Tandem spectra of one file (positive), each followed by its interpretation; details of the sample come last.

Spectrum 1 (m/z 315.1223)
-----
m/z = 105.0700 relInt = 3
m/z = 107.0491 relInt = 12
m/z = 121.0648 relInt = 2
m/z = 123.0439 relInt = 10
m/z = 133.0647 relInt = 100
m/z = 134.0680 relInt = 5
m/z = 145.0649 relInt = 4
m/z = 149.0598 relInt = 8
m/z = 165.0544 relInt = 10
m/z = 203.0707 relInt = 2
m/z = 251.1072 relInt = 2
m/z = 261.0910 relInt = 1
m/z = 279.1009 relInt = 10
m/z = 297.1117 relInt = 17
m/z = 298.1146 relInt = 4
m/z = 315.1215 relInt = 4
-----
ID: Tentatively 6-Hydroxyenterolactone, O=C1OCC(Cc2cccc(O)c2)C1Cc1cc(O)ccc1O or a related isomer (C18H18O5, [M+H]+). Likely class: Furanoid lignans. Estimated probability 0.52. Retention 3.6 min.
Chance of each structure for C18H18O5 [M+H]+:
  5-Hydroxyenterolactone, O=C1OCC(Cc2cccc(O)c2)C1Cc1cc(O)cc(O)c1 0.26
  4'-Hydroxyenterolactone, O=C1OCC(Cc2ccc(O)c(O)c2)C1Cc1cccc(O)c1 0.10
  4-Hydroxyenterolactone, O=C1OCC(Cc2cccc(O)c2)C1Cc1ccc(O)c(O)c1 0.08
  6'-Hydroxyenterolactone, O=C1OCC(Cc2cc(O)ccc2O)C1Cc1cccc(O)c1 0.04
  6-Hydroxyenterolactone, O=C1OCC(Cc2cccc(O)c2)C1Cc1cc(O)ccc1O 0.04
  none of these 0.48
Peaks:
  m/z 315.1215 precursor
  m/z 297.1117 C18H17O4+ loss of H2O
  m/z 279.1009 C18H15O3+ loss of 2 H2O
  m/z 165.0544 C9H9O3+ loss of C9H10O2
  m/z 149.0598 C9H9O2+ loss of C9H10O3
  m/z 133.0647 C9H9O+ loss of C9H10O4
  m/z 123.0439 C7H7O2+ loss of C11H12O3
  m/z 107.0491 C7H7O+

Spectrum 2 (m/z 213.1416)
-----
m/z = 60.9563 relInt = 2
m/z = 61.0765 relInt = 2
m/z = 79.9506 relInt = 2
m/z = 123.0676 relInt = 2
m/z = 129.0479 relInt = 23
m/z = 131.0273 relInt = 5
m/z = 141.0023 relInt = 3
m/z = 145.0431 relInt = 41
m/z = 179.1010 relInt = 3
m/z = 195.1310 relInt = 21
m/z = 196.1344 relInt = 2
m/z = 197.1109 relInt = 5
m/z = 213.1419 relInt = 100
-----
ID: Reads as inorganic or metal-containing ion. This scan alone may not settle the call. Estimated probability 0.78. Retention 3.6 min.

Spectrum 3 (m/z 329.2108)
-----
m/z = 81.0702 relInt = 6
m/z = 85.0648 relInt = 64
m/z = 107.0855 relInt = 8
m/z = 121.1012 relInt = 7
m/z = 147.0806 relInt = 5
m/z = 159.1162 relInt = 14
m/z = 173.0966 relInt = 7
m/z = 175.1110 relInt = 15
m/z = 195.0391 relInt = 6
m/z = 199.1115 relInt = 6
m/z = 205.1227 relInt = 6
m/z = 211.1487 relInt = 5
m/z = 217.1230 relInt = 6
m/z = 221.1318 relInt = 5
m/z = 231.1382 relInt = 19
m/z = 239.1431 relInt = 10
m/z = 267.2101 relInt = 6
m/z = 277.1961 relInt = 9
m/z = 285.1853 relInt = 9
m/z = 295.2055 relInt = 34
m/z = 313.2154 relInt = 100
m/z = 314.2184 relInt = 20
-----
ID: Ion formula C21H29O3+; adduct and structure open. Retention 3.6 min.

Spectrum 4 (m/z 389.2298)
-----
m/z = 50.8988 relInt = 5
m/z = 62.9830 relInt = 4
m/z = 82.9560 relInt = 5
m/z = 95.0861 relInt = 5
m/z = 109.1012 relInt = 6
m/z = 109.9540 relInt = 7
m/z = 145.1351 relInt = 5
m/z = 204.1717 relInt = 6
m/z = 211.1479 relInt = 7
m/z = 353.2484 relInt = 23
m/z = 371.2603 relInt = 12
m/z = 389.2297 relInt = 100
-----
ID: Ion formula probably C21H34NaO5+. This scan alone may not settle the call. Retention 3.6 min.

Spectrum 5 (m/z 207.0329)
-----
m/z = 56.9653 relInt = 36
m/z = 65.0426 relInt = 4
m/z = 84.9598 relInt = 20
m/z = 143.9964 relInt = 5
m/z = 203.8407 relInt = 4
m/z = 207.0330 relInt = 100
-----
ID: Reads as inorganic or metal-containing ion. Estimated probability 0.65. Retention 3.7 min.

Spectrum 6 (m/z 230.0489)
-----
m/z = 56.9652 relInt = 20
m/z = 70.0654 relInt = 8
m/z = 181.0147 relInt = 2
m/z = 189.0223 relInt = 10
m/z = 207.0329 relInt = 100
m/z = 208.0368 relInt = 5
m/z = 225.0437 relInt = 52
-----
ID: Reads as siloxane background ion. Estimated probability 0.95. Retention 3.7 min.

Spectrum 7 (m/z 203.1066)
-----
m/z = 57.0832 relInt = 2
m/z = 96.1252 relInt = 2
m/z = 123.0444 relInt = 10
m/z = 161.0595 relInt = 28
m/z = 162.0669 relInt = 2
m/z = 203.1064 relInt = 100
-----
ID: Ion C13H15O2+, likely [M+H]+ of C13H14O2; structure open. Estimated probability 0.83. Retention 3.7 min.
Peaks:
  m/z 203.1064 precursor
  m/z 161.0595 C10H9O2+ loss of C3H6
  m/z 123.0444 C7H7O2+ loss of C6H8

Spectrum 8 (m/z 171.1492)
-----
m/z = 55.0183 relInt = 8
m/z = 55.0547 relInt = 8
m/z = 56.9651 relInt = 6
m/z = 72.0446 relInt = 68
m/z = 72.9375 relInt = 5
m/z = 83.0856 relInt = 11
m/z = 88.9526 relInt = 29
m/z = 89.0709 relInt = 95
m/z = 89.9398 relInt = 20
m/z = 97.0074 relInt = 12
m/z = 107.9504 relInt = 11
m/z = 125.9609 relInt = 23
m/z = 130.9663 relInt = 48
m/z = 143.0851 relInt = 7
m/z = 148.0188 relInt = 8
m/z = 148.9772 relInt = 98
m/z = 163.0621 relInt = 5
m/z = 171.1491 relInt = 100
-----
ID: Ion formula probably C9H19N2O+. Retention 3.7 min.

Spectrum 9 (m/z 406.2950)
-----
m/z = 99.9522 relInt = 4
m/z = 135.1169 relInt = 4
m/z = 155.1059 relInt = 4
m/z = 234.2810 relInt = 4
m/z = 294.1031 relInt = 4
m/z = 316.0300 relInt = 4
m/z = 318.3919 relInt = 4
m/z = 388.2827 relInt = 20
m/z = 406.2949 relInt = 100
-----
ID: Ion formula C24H40NO4+; adduct and structure open. Retention 3.7 min.

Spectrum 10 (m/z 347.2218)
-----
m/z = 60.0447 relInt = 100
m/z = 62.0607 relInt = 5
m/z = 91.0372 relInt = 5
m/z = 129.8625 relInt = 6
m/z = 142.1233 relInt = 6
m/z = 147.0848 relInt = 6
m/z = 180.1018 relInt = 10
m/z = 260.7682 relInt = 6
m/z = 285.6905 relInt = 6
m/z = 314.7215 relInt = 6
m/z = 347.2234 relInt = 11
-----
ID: Ion formula C21H31O4+; adduct and structure open. This scan alone may not settle the call. Much of the strong signal is not assigned to this ion. Retention 3.8 min.

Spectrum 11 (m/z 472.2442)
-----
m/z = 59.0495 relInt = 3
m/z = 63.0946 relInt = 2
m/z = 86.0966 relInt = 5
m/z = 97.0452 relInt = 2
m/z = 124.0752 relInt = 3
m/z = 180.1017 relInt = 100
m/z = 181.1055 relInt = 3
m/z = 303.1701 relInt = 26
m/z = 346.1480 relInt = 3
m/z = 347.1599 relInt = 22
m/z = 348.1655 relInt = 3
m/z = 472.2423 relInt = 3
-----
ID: Formula candidates: C25H34N3O6+ 0.52. The first would be C25H33N3O6 as [M+H]+. If C25H34N3O6+: fragments: 347.1599 C18H23N2O5+, 303.1701 C17H23N2O3+, 180.1017 C10H14NO2+, 86.0966 C5H12N+. Retention 3.8 min.

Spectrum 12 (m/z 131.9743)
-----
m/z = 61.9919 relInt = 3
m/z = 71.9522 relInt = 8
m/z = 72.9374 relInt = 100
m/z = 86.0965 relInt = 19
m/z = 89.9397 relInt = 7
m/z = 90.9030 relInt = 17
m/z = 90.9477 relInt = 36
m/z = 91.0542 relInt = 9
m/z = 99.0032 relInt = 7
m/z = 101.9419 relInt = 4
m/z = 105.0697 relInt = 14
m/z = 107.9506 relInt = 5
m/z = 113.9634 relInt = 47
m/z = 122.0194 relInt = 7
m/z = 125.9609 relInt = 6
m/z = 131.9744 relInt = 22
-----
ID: Reads as inorganic or metal-containing ion. Estimated probability 0.80. Retention 3.8 min.

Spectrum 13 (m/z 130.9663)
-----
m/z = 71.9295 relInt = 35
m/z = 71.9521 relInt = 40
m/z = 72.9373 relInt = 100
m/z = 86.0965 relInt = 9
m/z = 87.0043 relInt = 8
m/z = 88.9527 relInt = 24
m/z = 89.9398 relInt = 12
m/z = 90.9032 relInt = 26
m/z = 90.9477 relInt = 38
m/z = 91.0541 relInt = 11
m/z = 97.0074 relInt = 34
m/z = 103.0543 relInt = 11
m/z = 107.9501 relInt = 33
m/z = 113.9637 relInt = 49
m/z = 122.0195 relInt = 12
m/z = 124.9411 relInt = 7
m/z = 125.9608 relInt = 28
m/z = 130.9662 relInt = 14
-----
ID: Reads as inorganic or metal-containing ion. Estimated probability 0.80. Retention 3.8 min.

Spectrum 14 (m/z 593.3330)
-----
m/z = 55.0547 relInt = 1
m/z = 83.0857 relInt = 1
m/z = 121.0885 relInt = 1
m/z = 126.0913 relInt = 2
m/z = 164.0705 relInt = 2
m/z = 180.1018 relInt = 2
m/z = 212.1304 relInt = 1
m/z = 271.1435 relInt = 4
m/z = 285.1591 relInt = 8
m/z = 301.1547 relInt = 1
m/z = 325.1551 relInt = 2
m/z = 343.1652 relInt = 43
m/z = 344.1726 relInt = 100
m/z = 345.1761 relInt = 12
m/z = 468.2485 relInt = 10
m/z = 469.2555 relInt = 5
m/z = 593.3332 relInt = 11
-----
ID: Ion C33H45N4O6+, likely [M+H]+ of C33H44N4O6; structure open. Likely class: Tetrapyrroles and derivatives. Estimated probability 0.74. Retention 3.8 min.
Chance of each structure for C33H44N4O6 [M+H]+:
  CCC1=C(C)C(Cc2[nH]c(C=C3N=C(CC4NC(=O)C(C)C4CC)C(C)=C3CCC(=O)O)c(CCC(=O)O)c2C)NC1=O (in silico) 0.16
  none of these 0.84
Peaks:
  m/z 593.3332 precursor
  m/z 468.2485 C26H34N3O5+ loss of C7H11NO
  m/z 344.1726 C19H24N2O4+•
  m/z 343.1652 C19H23N2O4+
  m/z 285.1591 C17H21N2O2+

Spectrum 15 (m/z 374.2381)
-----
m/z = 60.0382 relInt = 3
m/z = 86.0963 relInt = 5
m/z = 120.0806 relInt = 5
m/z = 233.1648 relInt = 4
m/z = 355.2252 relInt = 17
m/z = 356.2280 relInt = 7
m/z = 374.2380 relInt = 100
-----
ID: By mass alone: 120.0806 C8H10N+, 86.0963 C5H12N+. Commonly read as 120.0806 (phenylalanine immonium), 86.0963 (leucine or isoleucine immonium), though other structures fit. Retention 3.9 min.

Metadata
Organism: Rattus
Mass spectrometer: Q Exactive
Preparation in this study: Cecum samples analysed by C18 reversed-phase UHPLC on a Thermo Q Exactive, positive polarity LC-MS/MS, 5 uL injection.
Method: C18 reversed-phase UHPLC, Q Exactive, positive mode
Material: cecum
Data set: SEED - Rat Cecum
MassIVE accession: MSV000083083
